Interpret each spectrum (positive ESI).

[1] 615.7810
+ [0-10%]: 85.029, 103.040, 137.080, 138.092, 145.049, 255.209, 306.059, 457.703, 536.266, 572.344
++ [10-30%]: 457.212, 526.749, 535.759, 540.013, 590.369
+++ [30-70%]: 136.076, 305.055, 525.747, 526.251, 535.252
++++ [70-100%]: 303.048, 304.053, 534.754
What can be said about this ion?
Small ions: 138.092 C8H12NO+, 103.040 C4H7O3+, 85.029 C4H5O2+. It comes off at 3.7 min.

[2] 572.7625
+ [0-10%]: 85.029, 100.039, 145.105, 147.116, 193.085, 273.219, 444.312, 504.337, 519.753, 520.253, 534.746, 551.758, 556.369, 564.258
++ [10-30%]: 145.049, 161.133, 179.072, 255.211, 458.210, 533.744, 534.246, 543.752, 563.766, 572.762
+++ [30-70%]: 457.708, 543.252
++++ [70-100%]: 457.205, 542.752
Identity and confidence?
Losses from the precursor: CH2O to 542.752. Small ions: 161.133 C12H17+, 100.039 C4H6NO2+, 85.029 C4H5O2+. It comes off at 4.2 min.

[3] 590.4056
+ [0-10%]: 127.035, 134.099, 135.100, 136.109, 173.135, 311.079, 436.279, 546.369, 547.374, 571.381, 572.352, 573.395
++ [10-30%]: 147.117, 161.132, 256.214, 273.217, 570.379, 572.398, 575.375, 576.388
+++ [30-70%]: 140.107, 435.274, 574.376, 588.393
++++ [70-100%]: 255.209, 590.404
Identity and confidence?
Likely formula C34H55NO7 ([M+H]+, ion C34H56NO7+). Confidence 0.78. It comes off at 4.3 min.
Peaks:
140.107 C8H14NO+
147.117 C11H15+
161.132 C12H17+
255.209 C19H27+
435.274 C25H39O6+
572.398 C34H54NO6+ (H2O lost)
574.376 C33H52NO7+ (CH4 lost)
576.388 C33H54NO7+ (CH2 lost)
590.404 C34H56NO7+ (precursor)

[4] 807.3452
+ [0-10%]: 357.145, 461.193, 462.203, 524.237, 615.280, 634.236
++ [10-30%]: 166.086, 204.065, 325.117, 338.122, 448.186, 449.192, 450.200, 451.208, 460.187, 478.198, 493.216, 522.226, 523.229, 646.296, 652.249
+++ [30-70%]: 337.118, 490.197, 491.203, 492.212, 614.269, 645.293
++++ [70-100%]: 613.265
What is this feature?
Tentatively C=CC1=C(C)C(Cc2[nH]c(C3c4[nH]c(Cc5[nH]c(C=O)c(C)c5CCOC5OC(CO)C(O)C(O)C5O)c(C)c4C(=O)C3C(=O)OC)c(CCC(=O)O)c2C)NC1=O or a related isomer (C41H50N4O13, [M+H]+). Confidence 0.50. It comes off at 4.8 min.
Peaks:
166.086 C9H12NO2+
204.065 C11H10NO3+
357.145 C19H21N2O5+
448.186 C25H26N3O5+
449.192 C22H29N2O8+
451.208 C22H31N2O8+
460.187 C26H26N3O5+
462.203 C26H28N3O5+
478.198 C26H28N3O6+
490.197 C27H28N3O6+
491.203 C24H31N2O9+
492.212 C27H30N3O6+
523.229 C25H35N2O10+
645.293 C35H41N4O8+
646.296 C32H44N3O11+
652.249 C33H38N3O11+
Structure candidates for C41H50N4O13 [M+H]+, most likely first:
C=CC1=C(C)C(Cc2[nH]c(C3c4[nH]c(Cc5[nH]c(C=O)c(C)c5CCOC5OC(CO)C(O)C(O)C5O)c(C)c4C(=O)C3C(=O)OC)c(CCC(=O)O)c2C)NC1=O 50%
not listed 50%

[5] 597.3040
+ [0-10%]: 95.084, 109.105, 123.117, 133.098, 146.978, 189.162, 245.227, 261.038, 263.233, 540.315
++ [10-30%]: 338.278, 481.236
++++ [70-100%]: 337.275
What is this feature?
Tentatively the lipid LPI 18:2 (C27H49O12P, [M+H]+). Confidence 0.64. It comes off at 6.4 min.
Peaks:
123.117 C9H15+
245.227 C18H29+
337.275 C21H37O3+
481.236 C25H38O7P+

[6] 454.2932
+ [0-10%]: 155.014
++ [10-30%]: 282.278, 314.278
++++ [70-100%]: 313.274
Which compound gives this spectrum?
Likely the lipid LPE 16:0 (C21H44NO7P, [M+H]+). Confidence 0.83. It comes off at 6.9 min.
Peaks:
282.278 C18H36NO+
313.274 C19H37O3+

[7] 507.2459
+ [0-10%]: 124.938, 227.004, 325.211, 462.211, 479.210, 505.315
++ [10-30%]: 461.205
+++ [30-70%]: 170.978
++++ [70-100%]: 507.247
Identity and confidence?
Losses from the precursor: C2H6O to 461.205. Ranked ion formulas (unconfirmed): C23H39O12+ (72% of fragment height). It comes off at 7.4 min.

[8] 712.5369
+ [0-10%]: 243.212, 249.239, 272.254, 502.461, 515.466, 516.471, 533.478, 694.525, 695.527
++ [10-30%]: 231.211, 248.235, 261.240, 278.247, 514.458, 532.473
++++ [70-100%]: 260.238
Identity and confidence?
Tentatively the lipid HexCer 34:3;O3 (C40H73NO9, [M+H]+). Confidence 0.60. It comes off at 9.5 min.
Peaks:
231.211 C17H27+
243.212 C18H27+
260.238 C18H30N+
278.247 C18H32NO+
502.461 C33H60NO2+
515.466 C31H63O5+
532.473 C34H62NO3+
694.525 C40H72NO8+ (H2O lost)

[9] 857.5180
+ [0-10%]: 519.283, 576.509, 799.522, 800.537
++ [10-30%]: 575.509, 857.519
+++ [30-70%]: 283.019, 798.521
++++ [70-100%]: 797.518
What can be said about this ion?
Likely formula C43H79O13P ([M+Na]+, ion C43H79NaO13P+). This scan alone may not settle the call. Confidence 0.86. It comes off at 10.1 min.
Peaks:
283.019 C6H13NaO9P+
857.519 C43H79NaO13P+ (precursor)

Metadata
Organism: Solanum lycopersicum
Mass spectrometer: maXis
Treatment: fresh
Time: day 3
Organic: yes
Setting: Grocery Store
Material: tomato fruit
Strain: cherry tomato
Extract: ethanol-water (19:1)
Method: C18 reverse phase, positive ESI, maXis Impact
Data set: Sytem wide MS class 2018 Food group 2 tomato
Tags: tomato, food, GFOP
